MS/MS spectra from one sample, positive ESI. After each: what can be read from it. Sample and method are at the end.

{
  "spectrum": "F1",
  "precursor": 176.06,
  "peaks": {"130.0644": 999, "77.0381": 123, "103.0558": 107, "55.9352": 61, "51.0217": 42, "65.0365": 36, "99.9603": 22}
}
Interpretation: Reads as inorganic or metal-containing ion. This scan alone may not settle the call. (p = 0.78). Elutes at 438 s.

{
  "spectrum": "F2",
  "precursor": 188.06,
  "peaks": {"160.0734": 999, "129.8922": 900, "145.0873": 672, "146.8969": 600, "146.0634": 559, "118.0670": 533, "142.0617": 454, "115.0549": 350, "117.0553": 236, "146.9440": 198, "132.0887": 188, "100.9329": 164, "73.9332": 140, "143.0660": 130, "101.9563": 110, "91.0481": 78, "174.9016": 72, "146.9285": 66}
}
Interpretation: Reads as inorganic or metal-containing ion. This scan alone may not settle the call. (p = 0.78). Elutes at 438 s.

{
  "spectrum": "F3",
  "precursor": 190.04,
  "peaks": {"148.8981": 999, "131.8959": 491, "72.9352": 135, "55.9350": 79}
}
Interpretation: Reads as inorganic or metal-containing ion. This scan alone may not settle the call. (p = 0.78). Elutes at 438 s.

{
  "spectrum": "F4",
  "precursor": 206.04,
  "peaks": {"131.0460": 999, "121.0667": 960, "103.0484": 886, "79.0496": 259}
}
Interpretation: Reads as inorganic or metal-containing ion. This scan alone may not settle the call. (p = 0.78). Elutes at 438 s.

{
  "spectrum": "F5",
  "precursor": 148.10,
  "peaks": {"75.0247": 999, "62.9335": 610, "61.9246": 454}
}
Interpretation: Reads as inorganic or metal-containing ion. This scan alone may not settle the call. (p = 0.78). Elutes at 439 s.

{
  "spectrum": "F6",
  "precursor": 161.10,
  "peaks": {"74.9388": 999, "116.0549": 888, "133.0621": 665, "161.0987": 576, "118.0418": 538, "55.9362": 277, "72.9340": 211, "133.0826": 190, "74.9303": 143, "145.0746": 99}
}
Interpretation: Reads as inorganic or metal-containing ion. This scan alone may not settle the call. (p = 0.78). Elutes at 439 s.

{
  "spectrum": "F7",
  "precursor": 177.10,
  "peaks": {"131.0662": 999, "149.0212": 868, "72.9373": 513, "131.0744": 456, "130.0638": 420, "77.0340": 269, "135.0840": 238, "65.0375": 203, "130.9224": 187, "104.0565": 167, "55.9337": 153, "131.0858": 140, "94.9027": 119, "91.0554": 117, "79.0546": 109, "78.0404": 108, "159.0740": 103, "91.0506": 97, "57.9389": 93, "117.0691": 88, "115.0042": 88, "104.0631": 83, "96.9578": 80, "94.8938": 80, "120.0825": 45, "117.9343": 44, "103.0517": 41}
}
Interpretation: Small ions: 79.0546 C6H7+. Formula: undetermined. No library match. Elutes at 439 s.

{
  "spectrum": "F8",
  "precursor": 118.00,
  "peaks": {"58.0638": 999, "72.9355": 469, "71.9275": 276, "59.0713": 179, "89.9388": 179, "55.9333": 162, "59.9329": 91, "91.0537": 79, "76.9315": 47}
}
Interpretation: Reads as inorganic or metal-containing ion. (p = 0.80). Elutes at 439 s.

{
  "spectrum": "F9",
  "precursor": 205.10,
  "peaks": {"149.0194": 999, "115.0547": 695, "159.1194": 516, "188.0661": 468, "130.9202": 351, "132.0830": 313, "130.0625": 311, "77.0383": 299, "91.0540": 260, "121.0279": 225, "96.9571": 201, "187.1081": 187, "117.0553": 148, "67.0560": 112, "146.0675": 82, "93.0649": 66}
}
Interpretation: Reads as inorganic or metal-containing ion. This scan alone may not settle the call. (p = 0.78). Elutes at 439 s.

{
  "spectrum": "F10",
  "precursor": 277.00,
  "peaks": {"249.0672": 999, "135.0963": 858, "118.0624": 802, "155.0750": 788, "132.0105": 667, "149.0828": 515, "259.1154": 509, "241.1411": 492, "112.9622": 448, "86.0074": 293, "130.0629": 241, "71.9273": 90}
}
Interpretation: Reads as inorganic or metal-containing ion. This scan alone may not settle the call. (p = 0.78). Elutes at 439 s.

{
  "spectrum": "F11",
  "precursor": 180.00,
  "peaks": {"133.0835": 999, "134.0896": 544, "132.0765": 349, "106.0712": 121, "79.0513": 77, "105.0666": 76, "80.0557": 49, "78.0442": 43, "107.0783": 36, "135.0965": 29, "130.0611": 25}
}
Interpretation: Reads as inorganic or metal-containing ion. This scan alone may not settle the call. (p = 0.78). Elutes at 440 s.

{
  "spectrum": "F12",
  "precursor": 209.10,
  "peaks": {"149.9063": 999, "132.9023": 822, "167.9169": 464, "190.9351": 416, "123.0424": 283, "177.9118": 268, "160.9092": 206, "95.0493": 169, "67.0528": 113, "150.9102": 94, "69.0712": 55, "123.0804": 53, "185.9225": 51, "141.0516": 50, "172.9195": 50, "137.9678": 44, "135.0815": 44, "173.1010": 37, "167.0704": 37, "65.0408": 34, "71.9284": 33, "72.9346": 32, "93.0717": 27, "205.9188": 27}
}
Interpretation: Reads as inorganic or metal-containing ion. (p = 0.80). Elutes at 440 s.

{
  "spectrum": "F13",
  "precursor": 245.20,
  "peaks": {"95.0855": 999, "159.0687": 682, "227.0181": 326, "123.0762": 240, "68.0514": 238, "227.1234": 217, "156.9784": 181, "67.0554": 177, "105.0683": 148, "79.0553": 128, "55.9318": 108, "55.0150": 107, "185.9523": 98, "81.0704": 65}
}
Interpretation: Reads as inorganic or metal-containing ion. This scan alone may not settle the call. (p = 0.78). Elutes at 440 s.

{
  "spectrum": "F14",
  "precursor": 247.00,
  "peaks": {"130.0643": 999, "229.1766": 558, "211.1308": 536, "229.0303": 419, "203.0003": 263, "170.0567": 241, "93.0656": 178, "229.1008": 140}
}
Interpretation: Reads as inorganic or metal-containing ion. This scan alone may not settle the call. (p = 0.78). Elutes at 440 s.

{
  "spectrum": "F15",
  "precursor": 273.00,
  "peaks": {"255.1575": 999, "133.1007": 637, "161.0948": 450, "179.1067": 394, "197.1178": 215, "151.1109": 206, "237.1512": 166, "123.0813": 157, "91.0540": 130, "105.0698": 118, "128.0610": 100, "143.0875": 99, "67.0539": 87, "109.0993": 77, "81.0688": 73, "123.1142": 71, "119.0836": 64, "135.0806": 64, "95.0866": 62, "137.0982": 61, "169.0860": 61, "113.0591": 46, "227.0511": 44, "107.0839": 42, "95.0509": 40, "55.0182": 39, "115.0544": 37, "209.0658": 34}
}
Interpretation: Small ions: 67.0539 C5H7+. Formula: undetermined. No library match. Elutes at 440 s.

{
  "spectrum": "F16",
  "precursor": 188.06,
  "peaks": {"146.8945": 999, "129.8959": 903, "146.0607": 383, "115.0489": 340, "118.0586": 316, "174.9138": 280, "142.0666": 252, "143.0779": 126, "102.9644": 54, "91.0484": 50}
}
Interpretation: Reads as inorganic or metal-containing ion. This scan alone may not settle the call. (p = 0.78). Elutes at 441 s.

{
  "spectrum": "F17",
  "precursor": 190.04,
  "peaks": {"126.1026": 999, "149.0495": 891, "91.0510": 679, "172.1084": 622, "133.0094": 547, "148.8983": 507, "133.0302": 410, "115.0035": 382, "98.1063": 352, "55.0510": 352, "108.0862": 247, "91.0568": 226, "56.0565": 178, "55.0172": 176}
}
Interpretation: Reads as inorganic or metal-containing ion. This scan alone may not settle the call. (p = 0.78). Elutes at 441 s.

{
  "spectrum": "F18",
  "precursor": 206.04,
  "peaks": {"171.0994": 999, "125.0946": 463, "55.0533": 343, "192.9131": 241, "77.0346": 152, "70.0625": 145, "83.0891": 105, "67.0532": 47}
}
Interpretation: Reads as inorganic or metal-containing ion. This scan alone may not settle the call. (p = 0.78). Elutes at 441 s.

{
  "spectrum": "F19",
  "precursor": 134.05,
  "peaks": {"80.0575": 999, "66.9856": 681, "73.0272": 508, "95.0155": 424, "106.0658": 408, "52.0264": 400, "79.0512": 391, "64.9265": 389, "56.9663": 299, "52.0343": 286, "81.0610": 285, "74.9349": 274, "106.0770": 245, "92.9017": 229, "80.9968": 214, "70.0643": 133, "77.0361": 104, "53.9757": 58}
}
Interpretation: Reads as inorganic or metal-containing ion. This scan alone may not settle the call. (p = 0.78). Elutes at 441 s.

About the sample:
Species: Mus musculus
Mass spectrometer: ABI Sciex 5600 TripleTOF
Genotype: wild type
Treatment: none (chow diet)
Material: serum
Sample: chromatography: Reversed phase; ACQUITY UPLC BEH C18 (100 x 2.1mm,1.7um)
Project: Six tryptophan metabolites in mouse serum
